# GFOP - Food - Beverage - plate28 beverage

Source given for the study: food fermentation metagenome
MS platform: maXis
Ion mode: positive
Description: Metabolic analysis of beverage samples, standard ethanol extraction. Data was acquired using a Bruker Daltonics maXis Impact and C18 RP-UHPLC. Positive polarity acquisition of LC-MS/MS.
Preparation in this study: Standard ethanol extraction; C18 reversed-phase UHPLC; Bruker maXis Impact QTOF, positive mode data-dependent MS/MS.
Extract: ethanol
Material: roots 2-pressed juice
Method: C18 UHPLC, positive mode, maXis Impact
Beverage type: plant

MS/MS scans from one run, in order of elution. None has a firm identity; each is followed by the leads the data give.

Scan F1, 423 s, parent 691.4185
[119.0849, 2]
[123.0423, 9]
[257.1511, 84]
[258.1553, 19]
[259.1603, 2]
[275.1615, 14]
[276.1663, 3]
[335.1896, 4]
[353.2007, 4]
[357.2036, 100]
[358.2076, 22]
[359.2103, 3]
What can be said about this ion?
Peaks explained: 357.2036 C20H30NaO4+, 275.1615 C15H24NaO3+, 257.1511 C15H22NaO2+, 123.0423 C5H8NaO2+. Tentative composition C40H60NaO8+. Class: Prenol lipids.

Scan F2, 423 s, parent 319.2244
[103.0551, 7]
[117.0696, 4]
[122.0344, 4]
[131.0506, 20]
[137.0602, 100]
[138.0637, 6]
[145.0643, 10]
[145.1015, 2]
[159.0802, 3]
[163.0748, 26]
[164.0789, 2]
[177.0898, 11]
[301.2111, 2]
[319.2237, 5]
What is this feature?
Main product ions: 163.0748 C10H11O2+, 137.0602 C8H9O2+. Likely formula C20H30O3 ([M+H]+, ion C20H31O3+).
Possible structures for C20H30O3 [M+H]+ (probability): 1-(4-hydroxy-3-methoxyphenyl)-11-methyldodec-9-en-3-one, COc1cc(CCC(=O)CCCCCC=CC(C)C)ccc1O (12%); 1-(4-hydroxy-3-methoxyphenyl)-11-methyldodec-8-en-3-one, COc1cc(CCC(=O)CCCCC=CCC(C)C)ccc1O (6%); 1-(4-hydroxy-3-methoxyphenyl)-10-methyldodec-8-en-3-one, CCC(C)C=CCCCCC(=O)CCc1ccc(O)c(OC)c1 (6%); other (76%)

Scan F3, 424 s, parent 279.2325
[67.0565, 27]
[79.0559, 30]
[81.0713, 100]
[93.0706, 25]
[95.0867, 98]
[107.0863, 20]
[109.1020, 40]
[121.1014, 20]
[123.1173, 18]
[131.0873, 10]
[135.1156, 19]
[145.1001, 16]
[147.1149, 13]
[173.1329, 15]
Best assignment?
Fragments with one fitting formula: 123.1173 C9H15+, 121.1014 C9H13+, 93.0706 C7H9+.

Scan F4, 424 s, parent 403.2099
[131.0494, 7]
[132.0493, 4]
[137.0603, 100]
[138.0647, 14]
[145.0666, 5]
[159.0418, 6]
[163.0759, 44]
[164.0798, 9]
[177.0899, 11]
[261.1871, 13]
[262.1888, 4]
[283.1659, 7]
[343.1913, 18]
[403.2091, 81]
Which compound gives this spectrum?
Assigned ions: 343.1913 C21H27O4+, 177.0899 C9H14NaO2+, 163.0759 C10H11O2+, 159.0418 C8H8NaO2+, 137.0603 C8H9O2+, 131.0494 C9H7O+. Likely Diacetoxy-6-gingerdiol, CCCCCC(CC(CCc1ccc(O)c(OC)c1)OC(C)=O)OC(C)=O or a close isomer (C21H32O6, [M+Na]+). Class: Fatty Acyls.
Possible structures for C21H32O6 [M+Na]+ (probability): Diacetoxy-6-gingerdiol, CCCCCC(CC(CCc1ccc(O)c(OC)c1)OC(C)=O)OC(C)=O (77%); other (23%)

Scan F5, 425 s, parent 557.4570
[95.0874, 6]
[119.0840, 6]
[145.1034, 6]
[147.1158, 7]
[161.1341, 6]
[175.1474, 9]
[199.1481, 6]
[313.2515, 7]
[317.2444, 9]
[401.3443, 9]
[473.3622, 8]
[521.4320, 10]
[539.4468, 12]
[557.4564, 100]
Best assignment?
Peaks explained: 539.4468 C36H59O3+, 473.3622 C30H49O4+, 199.1481 C15H19+. Composition C36H61O4+; not identified further.

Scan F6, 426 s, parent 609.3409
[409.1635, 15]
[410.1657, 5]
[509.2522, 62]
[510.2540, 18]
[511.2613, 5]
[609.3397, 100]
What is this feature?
Assigned ions: 509.2522 C28H38NaO7+, 409.1635 C22H26NaO6+. Tentative composition C34H50NaO8+.
Possible structures for C34H50O8 [M+Na]+ (probability): CCCCCC(O)CC(=O)CCc1cc(OC)c(O)c(-c2cc(CCC(=O)CC(O)CCCCC)cc(OC)c2O)c1 (11%); CCCCCC(O)CC(=O)CCc1cc(OC)c(O)cc1-c1cc(O)c(OC)cc1CCC(=O)CC(O)CCCCC (3%); other (86%)

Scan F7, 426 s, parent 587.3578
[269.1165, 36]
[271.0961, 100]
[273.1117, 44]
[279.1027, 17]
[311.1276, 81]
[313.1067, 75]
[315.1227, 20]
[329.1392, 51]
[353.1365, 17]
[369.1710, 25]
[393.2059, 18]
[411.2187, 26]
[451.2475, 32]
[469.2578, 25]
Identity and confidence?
Main product ions: 329.1392 C19H21O5+, 313.1067 C18H17O5+, 311.1276 C19H19O4+, 271.0961 C16H15O4+. Tentatively CCCCCC(O)CC(=O)CCc1cc(OC)c(O)c(-c2cc(CCC(=O)CC(O)CCCCC)cc(OC)c2O)c1 (C34H50O8, [M+H]+).
Possible structures for C34H50O8 [M+H]+ (probability): CCCCCC(O)CC(=O)CCc1cc(OC)c(O)c(-c2cc(CCC(=O)CC(O)CCCCC)cc(OC)c2O)c1 (56%); CCCCCC(O)CC(=O)CCc1cc(OC)c(O)cc1-c1cc(O)c(OC)cc1CCC(=O)CC(O)CCCCC (10%); other (34%)

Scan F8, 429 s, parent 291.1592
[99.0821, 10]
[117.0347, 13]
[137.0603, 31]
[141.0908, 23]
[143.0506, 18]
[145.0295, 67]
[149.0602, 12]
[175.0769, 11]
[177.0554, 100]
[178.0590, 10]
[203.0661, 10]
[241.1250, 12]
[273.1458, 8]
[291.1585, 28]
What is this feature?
Fragments with one fitting formula: 141.0908 C8H13O2+, 137.0603 C8H9O2+.

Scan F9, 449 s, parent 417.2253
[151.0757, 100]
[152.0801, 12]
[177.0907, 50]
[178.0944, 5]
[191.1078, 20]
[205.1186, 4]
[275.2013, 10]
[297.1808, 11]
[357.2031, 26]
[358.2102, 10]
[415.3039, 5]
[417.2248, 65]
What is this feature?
Fragment formulas: 357.2031 C20H30NaO4+, 177.0907 C11H13O2+, 151.0757 C9H11O2+. Likely CCCCCC(CC(CCc1ccc(OC)c(OC)c1)OC(C)=O)OC(C)=O or a close isomer (C22H34O6, [M+Na]+). Class: Fatty Acyls.
Possible structures for C22H34O6 [M+Na]+ (probability): CCCCCC(CC(CCc1ccc(OC)c(OC)c1)OC(C)=O)OC(C)=O (73%); other (27%)

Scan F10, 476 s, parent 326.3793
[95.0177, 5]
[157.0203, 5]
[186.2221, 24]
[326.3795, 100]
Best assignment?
[M]+ of C22H48N; a weak lead is Didecyl-dimethylammonium, CCCCCCCCCC[N+](C)(C)CCCCCCCCCC or something close to it.
Possible structures for C22H48N [M]+ (probability): Didecyl-dimethylammonium, CCCCCCCCCC[N+](C)(C)CCCCCCCCCC (68%); other (32%)

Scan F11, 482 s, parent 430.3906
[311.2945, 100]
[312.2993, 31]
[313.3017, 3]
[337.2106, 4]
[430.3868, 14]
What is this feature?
[M]+ of C25H52NO4; a weak lead is bis(2-hydroxyethyl)-methyl-(2-octadecanoyloxyethyl)azanium, CCCCCCCCCCCCCCCCCC(=O)OCC[N+](C)(CCO)CCO or something close to it.
Possible structures (probability): bis(2-hydroxyethyl)-methyl-(2-octadecanoyloxyethyl)azanium, CCCCCCCCCCCCCCCCCC(=O)OCC[N+](C)(CCO)CCO as [M]+ (62%); 2-(2-prop-2-enoxyethoxy)ethyl octadecanoate, C=CCOCCOCCOC(=O)CCCCCCCCCCCCCCCCC as [M+NH4]+ (4%); 2-[2-[2-(methylamino)ethoxy]ethoxy]ethyl octadecanoate, CCCCCCCCCCCCCCCCCC(=O)OCCOCCOCCNC as [M+H]+ (3%); other (31%)

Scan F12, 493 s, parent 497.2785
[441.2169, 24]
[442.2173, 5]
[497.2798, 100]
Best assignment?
Tentative composition C32H37N2O3+. A better scan would help confirm this.

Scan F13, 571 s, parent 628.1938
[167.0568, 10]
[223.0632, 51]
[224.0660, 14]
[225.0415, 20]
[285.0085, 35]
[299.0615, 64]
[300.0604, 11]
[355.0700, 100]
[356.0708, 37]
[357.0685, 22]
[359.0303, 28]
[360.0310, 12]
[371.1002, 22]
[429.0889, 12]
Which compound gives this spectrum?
Likely siloxane background ion.

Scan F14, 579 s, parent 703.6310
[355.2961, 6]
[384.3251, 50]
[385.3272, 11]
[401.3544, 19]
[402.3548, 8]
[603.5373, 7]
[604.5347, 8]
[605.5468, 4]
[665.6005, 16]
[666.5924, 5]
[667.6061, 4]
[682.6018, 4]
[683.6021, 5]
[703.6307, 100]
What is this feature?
Composition C42H84N2NaO4+; not identified further. This ion alone may not settle the call.

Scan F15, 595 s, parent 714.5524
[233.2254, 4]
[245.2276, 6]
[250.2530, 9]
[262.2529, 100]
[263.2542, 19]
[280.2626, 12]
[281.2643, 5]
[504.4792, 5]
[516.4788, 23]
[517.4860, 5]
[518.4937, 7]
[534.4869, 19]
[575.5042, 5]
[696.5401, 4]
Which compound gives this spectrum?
Main product ions: 516.4788 C34H62NO2+, 262.2529 C18H32N+, 250.2530 C17H32N+. A weak lead: HexCer 34:2;O3, C40H75NO9, [M+H]+.

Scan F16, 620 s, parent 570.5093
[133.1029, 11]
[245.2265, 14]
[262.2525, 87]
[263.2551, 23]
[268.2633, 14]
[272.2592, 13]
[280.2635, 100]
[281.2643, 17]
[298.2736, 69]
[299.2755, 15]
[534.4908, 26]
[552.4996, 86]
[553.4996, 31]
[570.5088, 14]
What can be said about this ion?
Fragments: 552.4996 C34H66NO4+, 534.4908 C34H64NO3+, 298.2736 C18H36NO2+, 280.2635 C18H34NO+, 268.2633 C17H34NO+, 262.2525 C18H32N+. Likely formula C34H67NO5 ([M+H]+, ion C34H68NO5+).

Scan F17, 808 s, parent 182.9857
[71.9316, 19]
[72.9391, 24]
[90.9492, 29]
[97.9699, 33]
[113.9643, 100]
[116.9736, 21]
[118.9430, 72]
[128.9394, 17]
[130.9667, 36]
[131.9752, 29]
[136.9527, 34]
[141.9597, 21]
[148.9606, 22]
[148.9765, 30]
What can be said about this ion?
Likely inorganic or metal-containing ion.
